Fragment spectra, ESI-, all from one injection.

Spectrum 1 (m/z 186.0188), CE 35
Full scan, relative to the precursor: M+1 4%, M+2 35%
51.233|62
52.815|64
54.345|68
58.205|63
60.707|60
68.220|73
79.836|68
108.020|135 C4H2N3O-
133.015|933
150.042|1000 C5H4N5O-
164.492|75
173.556|257
Call: Tentatively guanine, Nc1nc(O)c2[nH]cnc2n1 (C5H5N5O, [M+Cl]-). (p = 0.58). It comes off at 3.8 min.
Possible structures for C5H5N5O [M+Cl]- (probability): guanine, Nc1nc(O)c2[nH]cnc2n1 58%; not listed 42%

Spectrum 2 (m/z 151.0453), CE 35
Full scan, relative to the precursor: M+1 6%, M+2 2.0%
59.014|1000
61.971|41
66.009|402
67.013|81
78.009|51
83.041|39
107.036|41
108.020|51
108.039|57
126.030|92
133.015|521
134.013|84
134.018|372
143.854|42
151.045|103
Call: Ion formula probably C5H4N5O-. What was isolated is the M+1 isotope of that ion. It comes off at 3.8 min.

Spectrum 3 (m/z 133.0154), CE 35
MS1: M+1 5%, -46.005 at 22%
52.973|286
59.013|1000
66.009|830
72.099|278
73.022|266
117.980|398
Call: Ion formula C5HN4O-; adduct and structure open. A better scan would help confirm this. It comes off at 3.8 min.

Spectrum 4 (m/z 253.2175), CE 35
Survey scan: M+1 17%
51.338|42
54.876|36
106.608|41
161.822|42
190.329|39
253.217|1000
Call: Ion formula probably C16H29O2-. A better scan would help confirm this. It comes off at 3.8 min.

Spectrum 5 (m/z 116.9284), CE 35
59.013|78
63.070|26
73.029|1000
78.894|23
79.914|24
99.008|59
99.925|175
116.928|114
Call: Not annotated. The spectrum may be mixed. It comes off at 3.8 min.

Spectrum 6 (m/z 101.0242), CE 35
57.034|69 C3H5O-
59.014|1000 C2H3O2-
94.930|71
Call: Ion formula probably C4H5O3-. (p = 0.89) The spectrum may be mixed. It comes off at 3.8 min.

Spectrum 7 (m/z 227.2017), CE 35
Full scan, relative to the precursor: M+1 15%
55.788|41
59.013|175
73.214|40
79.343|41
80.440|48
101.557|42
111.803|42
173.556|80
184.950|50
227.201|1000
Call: Ion formula C14H27O2-; adduct and structure open. A better scan would help confirm this. It comes off at 3.8 min.

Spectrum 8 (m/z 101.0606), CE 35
59.014|1000 C2H3O2-
60.017|179
65.066|126
98.122|100
101.060|252 C5H9O2- precursor
Call: C5H9O2-; most likely C5H10O2 as [M-H]-. No structure assigned. (p = 0.77) The spectrum may be mixed. It comes off at 3.8 min.
Possible structures for C5H10O2 [M-H]- (probability): Propyl acetate, CCCOC(C)=O 9%; Isopropyl acetate, CC(=O)OC(C)C 8%; Methyl butyrate, CCCC(=O)OC 5%; Tetrahydrofurfuryl alcohol, OCC1CCCO1 4%; not listed 74%

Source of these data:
Organism or sample type: Vibrio cholerae
Acquired on: Thermo Fusion Orbitrap
Sample: method: hilic neg; strain: N16961 background; material: bacterial cells; sample source: Bacterial origin; factor: mutanat
Dataset: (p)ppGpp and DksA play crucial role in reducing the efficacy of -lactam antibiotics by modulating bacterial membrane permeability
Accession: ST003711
